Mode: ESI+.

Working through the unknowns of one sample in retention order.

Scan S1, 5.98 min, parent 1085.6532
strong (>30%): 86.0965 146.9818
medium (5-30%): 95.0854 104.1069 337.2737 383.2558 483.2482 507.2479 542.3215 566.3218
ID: Low-mass fragments fit 104.1069 C5H14NO+, 95.0854 C7H11+, 86.0965 C5H12N+. Commonly read as 104.1069 (choline), though other structures fit. No formula scored well. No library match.

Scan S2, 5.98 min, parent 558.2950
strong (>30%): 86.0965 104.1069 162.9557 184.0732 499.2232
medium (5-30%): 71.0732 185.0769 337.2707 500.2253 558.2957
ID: Probably LPC 18:2, C26H50NO7P, as [M+K]+.
Peak assignments: 558.2957 C26H50KNO7P+ precursor; 499.2232 C23H41KO7P+ (C3H9N lost); 162.9557 C2H5KO4P+; 104.1069 C5H14NO+; 86.0965 C5H12N+

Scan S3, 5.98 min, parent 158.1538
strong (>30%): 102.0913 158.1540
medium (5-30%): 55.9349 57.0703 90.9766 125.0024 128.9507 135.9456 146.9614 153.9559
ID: Ion C9H20NO+, likely [M+H]+ of C9H19NO; structure open.

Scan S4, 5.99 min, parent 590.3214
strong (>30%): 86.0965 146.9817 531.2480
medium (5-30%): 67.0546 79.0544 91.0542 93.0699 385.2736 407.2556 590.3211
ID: A weak lead: LPC 22:6, C30H50NO7P, [M+Na]+.
Peak assignments: 590.3211 C30H50NNaO7P+ precursor; 531.2480 C27H41NaO7P+ (C3H9N lost); 385.2736 C25H37O3+; 146.9817 C2H5NaO4P+; 93.0699 C7H9+; 91.0542 C7H7+; 86.0965 C5H12N+; 79.0544 C6H7+; 67.0546 C5H7+

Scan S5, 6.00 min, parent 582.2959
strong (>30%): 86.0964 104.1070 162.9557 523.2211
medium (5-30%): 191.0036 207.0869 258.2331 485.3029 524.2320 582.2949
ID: Probably LPC 20:4, C28H50NO7P, as [M+K]+. This scan alone may not settle the call.
Peak assignments: 582.2949 C28H50KNO7P+ precursor; 523.2211 C25H41KO7P+ (C3H9N lost); 162.9557 C2H5KO4P+; 104.1070 C5H14NO+; 86.0964 C5H12N+

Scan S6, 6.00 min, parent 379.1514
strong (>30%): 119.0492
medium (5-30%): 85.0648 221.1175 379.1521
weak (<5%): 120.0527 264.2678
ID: Ion C21H24NaO5+, likely [M+Na]+ of C21H24O5; structure open.
Peak assignments: 379.1521 C21H24NaO5+ precursor; 221.1175 C13H17O3+; 119.0492 C8H7O+; 85.0648 C5H9O+

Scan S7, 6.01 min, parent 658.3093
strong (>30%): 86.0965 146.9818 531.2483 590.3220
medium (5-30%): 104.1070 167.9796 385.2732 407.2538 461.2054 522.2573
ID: Low-mass fragments fit 104.1070 C5H14NO+, 86.0965 C5H12N+. Commonly read as 104.1070 (choline), though other structures fit. No formula scored well. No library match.

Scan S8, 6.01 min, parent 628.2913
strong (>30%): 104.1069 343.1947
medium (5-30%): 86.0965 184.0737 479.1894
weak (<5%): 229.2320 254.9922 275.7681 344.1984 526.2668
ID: Low-mass fragments fit 104.1069 C5H14NO+, 86.0965 C5H12N+. Commonly read as 104.1069 (choline), though other structures fit. No formula scored well. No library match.

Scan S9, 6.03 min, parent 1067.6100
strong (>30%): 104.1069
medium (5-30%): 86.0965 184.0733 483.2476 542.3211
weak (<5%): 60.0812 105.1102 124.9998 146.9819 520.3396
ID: Low-mass fragments fit 104.1069 C5H14NO+, 86.0965 C5H12N+. Commonly read as 104.1069 (choline), though other structures fit. No formula scored well. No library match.

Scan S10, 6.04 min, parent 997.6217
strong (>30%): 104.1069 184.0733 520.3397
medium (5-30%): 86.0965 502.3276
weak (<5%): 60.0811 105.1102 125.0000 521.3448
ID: Low-mass fragments fit 104.1069 C5H14NO+, 86.0965 C5H12N+. Commonly read as 104.1069 (choline), though other structures fit. No formula scored well. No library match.

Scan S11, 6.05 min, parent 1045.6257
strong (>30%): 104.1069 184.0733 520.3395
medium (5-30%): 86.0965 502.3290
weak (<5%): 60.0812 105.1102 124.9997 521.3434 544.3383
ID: Low-mass fragments fit 104.1069 C5H14NO+, 86.0965 C5H12N+. Commonly read as 104.1069 (choline), though other structures fit. No formula scored well. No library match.

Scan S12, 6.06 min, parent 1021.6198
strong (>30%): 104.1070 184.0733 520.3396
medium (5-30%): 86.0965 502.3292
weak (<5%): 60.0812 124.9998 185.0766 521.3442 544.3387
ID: Low-mass fragments fit 104.1070 C5H14NO+, 86.0965 C5H12N+. Commonly read as 104.1070 (choline), though other structures fit. No formula scored well. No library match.

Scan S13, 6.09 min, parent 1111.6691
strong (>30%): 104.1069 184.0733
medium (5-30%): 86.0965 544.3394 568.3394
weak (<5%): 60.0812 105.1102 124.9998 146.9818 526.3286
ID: A weak lead: LPC 21:5, C29H50NO7P, [2M+H]+. This ion alone may not settle the call.
Peak assignments: 184.0733 C5H15NO4P+; 104.1069 C5H14NO+; 86.0965 C5H12N+; 60.0812 C3H10N+

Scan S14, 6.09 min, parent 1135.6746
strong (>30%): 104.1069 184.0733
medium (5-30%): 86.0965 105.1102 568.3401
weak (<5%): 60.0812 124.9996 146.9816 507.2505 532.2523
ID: Probably LPC 22:6, C30H50NO7P, as [2M+H]+. This ion alone may not settle the call.
Peak assignments: 184.0733 C5H15NO4P+; 104.1069 C5H14NO+; 86.0965 C5H12N+

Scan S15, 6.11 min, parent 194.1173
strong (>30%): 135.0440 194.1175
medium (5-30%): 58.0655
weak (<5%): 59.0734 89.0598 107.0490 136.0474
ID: Tentatively (4-carboxyphenyl)methyl-trimethylazanium, C[N+](C)(C)Cc1ccc(C(=O)O)cc1 (C11H16NO2, [M]+).
Structure candidates for C11H16NO2 [M]+, most likely first: (4-carboxyphenyl)methyl-trimethylazanium, C[N+](C)(C)Cc1ccc(C(=O)O)cc1: 0.58; (3-carboxyphenyl)methyl-trimethylazanium, C[N+](C)(C)Cc1cccc(C(=O)O)c1: 0.06; something else: 0.36
Peak assignments: 194.1175 C11H16NO2+ precursor; 135.0440 C8H7O2+ (C3H9N lost); 107.0490 C7H7O+ (C4H9NO lost); 58.0655 C3H8N+

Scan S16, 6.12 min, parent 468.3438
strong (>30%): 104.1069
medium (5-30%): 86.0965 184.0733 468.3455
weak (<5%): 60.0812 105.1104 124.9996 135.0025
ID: Probably LPC O-15:0, C23H50NO6P, as [M+H]+.
Peak assignments: 468.3455 C23H51NO6P+ precursor; 184.0733 C5H15NO4P+; 124.9996 C2H6O4P+; 104.1069 C5H14NO+; 86.0965 C5H12N+

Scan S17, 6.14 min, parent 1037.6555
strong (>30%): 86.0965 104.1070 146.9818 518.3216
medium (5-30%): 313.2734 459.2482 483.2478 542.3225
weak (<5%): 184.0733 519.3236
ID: A weak lead: LPC 17:1, C25H50NO7P, [2M+Na]+. This ion alone may not settle the call.
Peak assignments: 518.3216 C24H50NNaO7P+; 146.9818 C2H5NaO4P+; 104.1070 C5H14NO+; 86.0965 C5H12N+

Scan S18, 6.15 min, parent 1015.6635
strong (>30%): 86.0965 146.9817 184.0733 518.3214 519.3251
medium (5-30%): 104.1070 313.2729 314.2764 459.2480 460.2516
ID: Best ion formula, uncertain: C48H100N2NaO14P2+. What was isolated is the M+2 isotope of that ion.

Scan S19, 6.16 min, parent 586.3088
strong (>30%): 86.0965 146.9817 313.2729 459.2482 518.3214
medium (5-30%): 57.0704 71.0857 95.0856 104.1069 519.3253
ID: Low-mass fragments fit 104.1069 C5H14NO+, 95.0856 C7H11+, 86.0965 C5H12N+, 71.0857 C5H11+, 57.0704 C4H9+. Commonly read as 86.0965 (leucine or isoleucine immonium), though other structures fit. No formula scored well. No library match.

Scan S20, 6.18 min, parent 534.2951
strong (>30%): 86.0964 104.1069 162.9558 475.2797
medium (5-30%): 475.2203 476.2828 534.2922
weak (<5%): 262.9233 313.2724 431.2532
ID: A weak lead: LPC 16:0, C24H50NO7P, [M+K]+.
Peak assignments: 534.2922 C24H50KNO7P+ precursor; 475.2203 C21H41KO7P+ (C3H9N lost); 162.9558 C2H5KO4P+; 104.1069 C5H14NO+; 86.0964 C5H12N+

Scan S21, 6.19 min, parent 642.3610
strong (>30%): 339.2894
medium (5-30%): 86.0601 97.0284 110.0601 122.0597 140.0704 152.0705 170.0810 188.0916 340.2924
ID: Low-mass fragments fit 170.0810 C8H12NO3+, 152.0705 C8H10NO2+, 140.0704 C7H10NO2+, 122.0597 C7H8NO+, 110.0601 C6H8NO+, 97.0284 C5H5O2+, 86.0601 C4H8NO+. No formula scored well. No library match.

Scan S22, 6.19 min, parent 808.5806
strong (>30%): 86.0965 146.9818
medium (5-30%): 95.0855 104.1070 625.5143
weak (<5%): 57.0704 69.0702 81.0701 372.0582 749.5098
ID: Ion C44H84NNaO8P+, likely [M+Na]+ of C44H84NO8P; structure open. Class: Glycerophospholipids.
Peak assignments: 749.5098 C41H75NaO8P+ (C3H9N lost); 146.9818 C2H5NaO4P+; 104.1070 C5H14NO+; 95.0855 C7H11+; 86.0965 C5H12N+; 81.0701 C6H9+; 57.0704 C4H9+

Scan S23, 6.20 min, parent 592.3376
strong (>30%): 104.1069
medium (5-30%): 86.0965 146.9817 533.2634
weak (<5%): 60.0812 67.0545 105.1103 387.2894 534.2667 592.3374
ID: A weak lead: LPC 22:5, C30H52NO7P, [M+Na]+.
Peak assignments: 592.3374 C30H52NNaO7P+ precursor; 533.2634 C27H43NaO7P+ (C3H9N lost); 146.9817 C2H5NaO4P+; 104.1069 C5H14NO+; 86.0965 C5H12N+

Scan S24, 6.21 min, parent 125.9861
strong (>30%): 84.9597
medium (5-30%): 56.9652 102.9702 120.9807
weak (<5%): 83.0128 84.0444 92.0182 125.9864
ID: Likely calcium adduct ion: CaC3H4NO2+.

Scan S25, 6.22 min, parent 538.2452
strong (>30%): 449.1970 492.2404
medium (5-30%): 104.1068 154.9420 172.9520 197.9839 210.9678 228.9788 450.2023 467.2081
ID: Neutral losses: CH2O2 to 492.2404. Low-mass fragments fit 104.1068 C5H14NO+. Commonly read as 104.1068 (choline), though other structures fit. No formula scored well. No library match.

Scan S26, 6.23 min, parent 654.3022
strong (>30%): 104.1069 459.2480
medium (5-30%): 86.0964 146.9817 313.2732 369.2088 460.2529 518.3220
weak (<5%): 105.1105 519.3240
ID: Low-mass fragments fit 104.1069 C5H14NO+, 86.0964 C5H12N+. Commonly read as 104.1069 (choline), though other structures fit. No formula scored well. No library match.

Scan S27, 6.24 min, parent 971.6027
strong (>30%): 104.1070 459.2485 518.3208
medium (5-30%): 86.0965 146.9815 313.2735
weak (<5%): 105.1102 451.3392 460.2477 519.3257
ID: Low-mass fragments fit 104.1070 C5H14NO+, 86.0965 C5H12N+. Commonly read as 104.1070 (choline), though other structures fit. No formula scored well. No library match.

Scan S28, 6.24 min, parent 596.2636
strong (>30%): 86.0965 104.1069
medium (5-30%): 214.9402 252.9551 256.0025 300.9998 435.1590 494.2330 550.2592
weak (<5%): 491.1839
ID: Neutral losses: CH2O2 to 550.2592. Low-mass fragments fit 104.1069 C5H14NO+, 86.0965 C5H12N+. Commonly read as 104.1069 (choline), 86.0965 (leucine or isoleucine immonium), though other structures fit. No formula scored well. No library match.

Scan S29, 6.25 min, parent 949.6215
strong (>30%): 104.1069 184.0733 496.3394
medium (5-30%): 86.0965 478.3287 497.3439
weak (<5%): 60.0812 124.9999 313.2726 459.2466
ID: Low-mass fragments fit 104.1069 C5H14NO+, 86.0965 C5H12N+. Commonly read as 104.1069 (choline), though other structures fit. No formula scored well. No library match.

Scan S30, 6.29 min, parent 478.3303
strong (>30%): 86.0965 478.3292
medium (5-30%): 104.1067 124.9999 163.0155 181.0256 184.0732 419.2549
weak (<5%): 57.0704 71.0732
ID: Probably LPC 16:0, C24H50NO7P, as [M+H-H2O]+.
Peak assignments: 478.3292 C24H49NO6P+ precursor; 419.2549 C21H40O6P+ (C3H9N lost); 184.0732 C5H15NO4P+; 181.0256 C5H10O5P+; 163.0155 C5H8O4P+; 124.9999 C2H6O4P+; 104.1067 C5H14NO+; 86.0965 C5H12N+; 57.0704 C4H9+
